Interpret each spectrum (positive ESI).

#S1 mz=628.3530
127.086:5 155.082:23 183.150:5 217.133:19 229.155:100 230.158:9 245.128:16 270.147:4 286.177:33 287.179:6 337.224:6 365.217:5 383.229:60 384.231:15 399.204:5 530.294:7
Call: [M+H]+ of C32H46N6O7; a weak lead is Isoleucine, L-prolyl-phenylalanyl-prolylglycyl-prolyl-, CCC(C)C(NC(=O)C1CCCN1C(=O)CNC(=O)C1CCCN1C(=O)C(Cc1ccccc1)NC(=O)C1CCCN1)C(=O)O or something close to it. What was isolated is the M+1 isotope of that ion. RT 4.8 min.

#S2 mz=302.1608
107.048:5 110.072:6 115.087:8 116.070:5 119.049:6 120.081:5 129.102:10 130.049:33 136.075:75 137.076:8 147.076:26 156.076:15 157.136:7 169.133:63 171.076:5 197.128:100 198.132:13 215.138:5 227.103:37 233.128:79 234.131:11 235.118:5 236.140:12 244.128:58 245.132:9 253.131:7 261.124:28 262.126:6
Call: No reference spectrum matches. Formula: undetermined. Low-mass fragments fit 169.133 C9H17N2O+, 156.076 C6H10N3O2+, 130.049 C5H8NO3+, 129.102 C6H13N2O+, 120.081 C8H10N+, 115.087 C5H11N2O+. RT 3.9 min.

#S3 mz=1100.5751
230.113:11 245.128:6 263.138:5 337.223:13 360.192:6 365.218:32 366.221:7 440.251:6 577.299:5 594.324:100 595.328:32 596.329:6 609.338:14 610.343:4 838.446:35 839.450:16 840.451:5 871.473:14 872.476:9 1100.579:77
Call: Composition C55H78N11O13+; not identified further. RT 4.9 min.
Peak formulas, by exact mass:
- 1100.579 = C55H78N11O13+ (precursor)
- 337.223 = C17H29N4O3+
- 263.138 = C14H19N2O3+
- 245.128 = C14H17N2O2+
- 230.113 = C9H16N3O4+

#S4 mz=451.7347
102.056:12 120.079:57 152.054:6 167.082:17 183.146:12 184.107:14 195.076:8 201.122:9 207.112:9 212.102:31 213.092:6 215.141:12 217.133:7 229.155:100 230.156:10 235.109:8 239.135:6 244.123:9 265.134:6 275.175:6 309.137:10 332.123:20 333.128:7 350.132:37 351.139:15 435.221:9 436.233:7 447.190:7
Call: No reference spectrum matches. Formula: undetermined. RT 4.7 min.

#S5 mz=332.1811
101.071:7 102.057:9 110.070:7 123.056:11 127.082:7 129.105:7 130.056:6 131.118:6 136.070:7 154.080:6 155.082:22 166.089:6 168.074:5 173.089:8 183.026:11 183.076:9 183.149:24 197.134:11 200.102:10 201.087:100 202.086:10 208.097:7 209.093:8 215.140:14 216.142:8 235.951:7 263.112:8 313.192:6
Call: Best ion formula, uncertain: C14H26N3O6+. RT 2.4 min.
Peak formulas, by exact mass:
- 208.097 = C11H14NO3+ (C3H12N2O3 lost)
- 202.086 = C12H12NO2+ (C2H14N2O4 lost)
- 201.087 = C8H13N2O4+ (C6H13NO2 lost)
- 200.102 = C8H14N3O3+ (C6H12O3 lost)
- 183.149 = C10H19N2O+ (C4H7NO5 lost)
- 183.076 = C8H11N2O3+ (C6H15NO3 lost)
- 136.070 = C3H10N3O3+ (C11H16O3 lost)
- 131.118 = C6H15N2O+
- 110.070 = C5H8N3+
- 101.071 = C4H9N2O+

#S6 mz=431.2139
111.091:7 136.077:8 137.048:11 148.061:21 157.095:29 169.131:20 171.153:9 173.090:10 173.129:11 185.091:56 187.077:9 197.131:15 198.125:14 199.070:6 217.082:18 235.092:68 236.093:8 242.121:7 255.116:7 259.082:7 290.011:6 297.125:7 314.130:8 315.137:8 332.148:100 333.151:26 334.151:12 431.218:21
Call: Likely formula C18H30N4O8 ([M+H]+, ion C18H31N4O8+). RT 1.8 min.
Peak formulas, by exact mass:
- 332.148 = C16H20N4O4+•
- 235.092 = C8H15N2O6+ (C10H16N2O2 lost)
- 217.082 = C8H13N2O5+
- 199.070 = C8H11N2O4+
- 185.091 = C8H13N2O3+
- 137.048 = C7H7NO2+•
- 111.091 = C6H11N2+
Ranked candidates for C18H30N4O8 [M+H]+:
- 0.21 CC(C)C(N)C(=O)N1CCCC1C(=O)NC(CO)C(=O)NC(CCC(=O)O)C(=O)O (in silico)
- 0.79 something else

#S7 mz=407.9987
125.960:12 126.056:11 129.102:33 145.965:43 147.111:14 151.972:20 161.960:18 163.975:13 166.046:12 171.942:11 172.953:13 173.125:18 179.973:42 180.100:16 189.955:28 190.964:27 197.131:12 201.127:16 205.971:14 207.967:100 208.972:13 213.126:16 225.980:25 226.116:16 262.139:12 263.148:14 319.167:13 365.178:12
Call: Reads as inorganic or metal-containing ion. A better scan would help confirm this. RT 2.1 min.

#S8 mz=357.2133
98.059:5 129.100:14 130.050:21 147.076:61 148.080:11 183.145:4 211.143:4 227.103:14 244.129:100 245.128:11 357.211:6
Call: [M+H]+ of C16H28N4O5; a weak lead is Ile-Pro-Gln, CCC(C)C(N)C(=O)N1CCCC1C(=O)NC(CCC(N)=O)C(=O)O or something close to it. RT 2.5 min.
Peak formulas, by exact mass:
- 357.211 = C16H29N4O5+ (precursor)
- 245.128 = C14H17N2O2+ (C2H12N2O3 lost)
- 244.129 = C10H18N3O4+ (C6H11NO lost)
- 147.076 = C5H11N2O3+
- 130.050 = C5H8NO3+
- 98.059 = C5H8NO+
Ranked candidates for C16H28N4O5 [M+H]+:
- 0.38 Ile-Pro-Gln, CCC(C)C(N)C(=O)N1CCCC1C(=O)NC(CCC(N)=O)C(=O)O
- 0.20 Leu-Pro-Gln, CC(C)CC(N)C(=O)N1CCCC1C(=O)NC(CCC(N)=O)C(=O)O
- 0.42 something else

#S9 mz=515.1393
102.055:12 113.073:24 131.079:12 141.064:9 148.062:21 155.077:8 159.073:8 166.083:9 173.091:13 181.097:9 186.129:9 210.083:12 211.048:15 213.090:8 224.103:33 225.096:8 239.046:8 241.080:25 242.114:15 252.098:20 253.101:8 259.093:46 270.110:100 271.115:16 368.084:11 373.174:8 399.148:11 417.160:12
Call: Likely formula C16H27N4O13P ([M+H]+, ion C16H28N4O13P+). RT 2.8 min.
Peak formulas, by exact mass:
- 417.160 = C16H25N4O9+ (H3PO4 lost)
- 368.084 = C11H19N3O9P+ (C5H9NO4 lost)
- 270.110 = C9H21NO6P+
- 259.093 = C8H20O7P+
- 252.098 = C9H19NO5P+
- 225.096 = C8H17O7+
- 213.090 = C14H13O2+
- 211.048 = C5H12N2O5P+
- 181.097 = C9H13N2O2+
- 173.091 = C7H13N2O3+
- 102.055 = C4H8NO2+
Ranked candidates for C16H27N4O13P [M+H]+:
- 0.12 CC(NC(=O)C(N)COP(=O)(O)O)C(=O)NC(CCC(=O)O)C(=O)NC(CCC(=O)O)C(=O)O (in silico)
- 0.88 something else

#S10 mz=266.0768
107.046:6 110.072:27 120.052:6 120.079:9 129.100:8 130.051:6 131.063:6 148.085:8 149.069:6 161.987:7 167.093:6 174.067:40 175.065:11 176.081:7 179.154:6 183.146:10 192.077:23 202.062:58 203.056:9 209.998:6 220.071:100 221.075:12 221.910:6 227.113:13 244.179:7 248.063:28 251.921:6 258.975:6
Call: Likely formula C11H11N3O5 ([M+H]+, ion C11H12N3O5+). RT 2.3 min.

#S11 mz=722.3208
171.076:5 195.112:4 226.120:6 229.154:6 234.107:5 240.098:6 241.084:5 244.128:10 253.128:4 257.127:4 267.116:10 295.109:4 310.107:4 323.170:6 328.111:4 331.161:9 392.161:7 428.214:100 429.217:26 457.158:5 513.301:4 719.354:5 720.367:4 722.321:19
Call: Likely formula C32H47N7O10S ([M+H]+, ion C32H48N7O10S+). RT 4.2 min.
Peak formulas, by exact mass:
- 722.321 = C32H48N7O10S+ (precursor)
- 428.214 = C18H30N5O7+
- 331.161 = C13H23N4O6+
- 244.128 = C10H18N3O4+
- 234.107 = C8H16N3O5+
- 229.154 = C11H21N2O3+
- 195.112 = C10H15N2O2+
- 171.076 = C7H11N2O3+
Ranked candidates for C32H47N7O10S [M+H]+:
- 0.20 CS(=O)CCC(N)C(=O)NC(Cc1ccccc1)C(=O)N1CCCC1C(=O)N1CCCC1C(=O)NC(CCC(N)=O)C(=O)NC(CO)C(=O)O (in silico)
- 0.80 something else

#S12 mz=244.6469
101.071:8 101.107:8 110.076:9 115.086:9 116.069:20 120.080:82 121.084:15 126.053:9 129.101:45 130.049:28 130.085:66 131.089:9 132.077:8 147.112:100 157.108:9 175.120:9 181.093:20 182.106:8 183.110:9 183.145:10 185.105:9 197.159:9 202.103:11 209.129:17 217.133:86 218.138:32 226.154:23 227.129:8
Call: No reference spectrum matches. Formula: undetermined. RT 3.5 min.

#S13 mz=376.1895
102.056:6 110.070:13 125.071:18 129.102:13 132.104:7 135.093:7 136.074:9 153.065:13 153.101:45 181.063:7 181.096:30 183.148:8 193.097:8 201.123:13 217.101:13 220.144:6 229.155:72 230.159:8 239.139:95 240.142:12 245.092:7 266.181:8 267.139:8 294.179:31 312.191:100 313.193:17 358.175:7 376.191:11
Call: Best ion formula, uncertain: C16H30N3O5S+. RT 3.6 min.
Peak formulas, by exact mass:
- 376.191 = C16H30N3O5S+ (precursor)
- 312.191 = C15H26N3O4+ (CH4OS lost)
- 294.179 = C15H24N3O3+ (CH6O2S lost)
- 239.139 = C12H19N2O3+ (C4H11NO2S lost)
- 229.155 = C11H21N2O3+ (C5H9NO2S lost)
- 220.144 = C12H18N3O+ (C4H12O4S lost)
- 217.101 = C9H17N2O2S+ (C7H13NO3 lost)
- 201.123 = C9H17N2O3+ (C7H13NO2S lost)
- 193.097 = C10H13N2O2+ (C6H17NO3S lost)
- 183.148 = C10H19N2O+ (C6H11NO4S lost)
- 181.063 = C5H13N2O3S+ (C11H17NO2 lost)
- 153.101 = C8H13N2O+
- 153.065 = C7H9N2O2+
- 129.102 = C6H13N2O+
- 125.071 = C6H9N2O+
- 110.070 = C5H8N3+

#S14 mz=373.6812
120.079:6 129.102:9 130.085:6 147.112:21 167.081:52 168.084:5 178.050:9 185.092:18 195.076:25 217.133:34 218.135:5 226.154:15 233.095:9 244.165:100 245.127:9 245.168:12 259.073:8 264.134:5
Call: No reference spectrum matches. Formula: undetermined. Low-mass fragments fit 167.081 C8H11N2O2+, 147.112 C6H15N2O2+. RT 4.1 min.

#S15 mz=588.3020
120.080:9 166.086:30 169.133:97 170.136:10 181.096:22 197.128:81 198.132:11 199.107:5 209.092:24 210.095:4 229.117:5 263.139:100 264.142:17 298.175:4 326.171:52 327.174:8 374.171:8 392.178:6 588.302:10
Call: Likely CC(C)C(NC(=O)C1CCCN1)C(=O)NC(CCC(=O)O)C(=O)N1CCCC1C(=O)NC(Cc1ccccc1)C(=O)O or a close isomer (C29H41N5O8, [M+H]+). RT 4.5 min.
Peak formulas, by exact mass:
- 588.302 = C29H42N5O8+ (precursor)
- 374.171 = C19H24N3O5+
- 326.171 = C15H24N3O5+
- 298.175 = C14H24N3O4+
- 263.139 = C14H19N2O3+
- 209.092 = C10H13N2O3+
- 199.107 = C9H15N2O3+
- 197.128 = C10H17N2O2+
- 181.096 = C9H13N2O2+
- 169.133 = C9H17N2O+
- 166.086 = C9H12NO2+
- 120.080 = C8H10N+
Ranked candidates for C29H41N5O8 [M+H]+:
- 0.80 CC(C)C(NC(=O)C1CCCN1)C(=O)NC(CCC(=O)O)C(=O)N1CCCC1C(=O)NC(Cc1ccccc1)C(=O)O
- 0.20 something else

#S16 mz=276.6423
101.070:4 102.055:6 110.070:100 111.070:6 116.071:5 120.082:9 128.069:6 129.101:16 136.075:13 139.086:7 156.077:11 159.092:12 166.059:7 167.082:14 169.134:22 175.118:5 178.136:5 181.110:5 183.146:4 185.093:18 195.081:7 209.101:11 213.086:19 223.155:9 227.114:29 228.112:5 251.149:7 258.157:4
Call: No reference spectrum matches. Formula: undetermined. RT 3.7 min.

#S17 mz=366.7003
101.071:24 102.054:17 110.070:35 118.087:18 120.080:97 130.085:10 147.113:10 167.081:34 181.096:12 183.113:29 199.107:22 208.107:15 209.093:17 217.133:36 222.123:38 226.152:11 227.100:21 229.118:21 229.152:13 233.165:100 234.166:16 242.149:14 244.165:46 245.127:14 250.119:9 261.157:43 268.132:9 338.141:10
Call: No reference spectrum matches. Formula: undetermined. Low-mass fragments fit 120.080 C8H10N+, 110.070 C5H8N3+, 102.054 C4H8NO2+, 101.071 C4H9N2O+. RT 4.5 min.

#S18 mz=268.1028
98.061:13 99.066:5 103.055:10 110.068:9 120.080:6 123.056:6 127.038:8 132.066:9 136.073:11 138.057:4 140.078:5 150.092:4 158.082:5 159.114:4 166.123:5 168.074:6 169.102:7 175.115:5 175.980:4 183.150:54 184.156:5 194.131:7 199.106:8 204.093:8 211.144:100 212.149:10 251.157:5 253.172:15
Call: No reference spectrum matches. Formula: undetermined. RT 3.3 min.

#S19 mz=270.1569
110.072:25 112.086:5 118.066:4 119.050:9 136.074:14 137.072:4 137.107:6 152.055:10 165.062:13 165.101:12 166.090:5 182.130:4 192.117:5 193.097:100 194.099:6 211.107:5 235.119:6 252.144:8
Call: Likely formula C11H19N5O3 ([M+H]+, ion C11H20N5O3+). RT 1.2 min.
Peak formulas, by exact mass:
- 252.144 = C11H18N5O2+ (H2O lost)
- 235.119 = C11H15N4O2+ (H2O + NH3 lost)
- 211.107 = C10H15N2O3+ (CH5N3 lost)
- 193.097 = C10H13N2O2+ (CH7N3O lost)
- 165.101 = C9H13N2O+ (C2H7N3O2 lost)
- 152.055 = C5H6N5O+ (C6H14O2 lost)
- 137.107 = C8H13N2+ (C3H7N3O3 lost)
- 136.074 = C6H8N4+•
- 118.066 = C8H8N+ (C3H12N4O3 lost)
- 112.086 = C5H10N3+ (C6H10N2O3 lost)

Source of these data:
Organism or sample type: Cutibacterium acnes
MS platform: maXis
Preparation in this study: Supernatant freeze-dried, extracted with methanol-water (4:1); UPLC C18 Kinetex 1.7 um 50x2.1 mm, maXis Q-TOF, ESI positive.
Material: culture supernatant
Extract: methanol-water (4:1)
Time: day 11
Treatment: monoculture
Strain: KPA171202
Medium: BHI broth, anaerobic
Project: C.acnes and S.aureus BHI coculture
Keywords: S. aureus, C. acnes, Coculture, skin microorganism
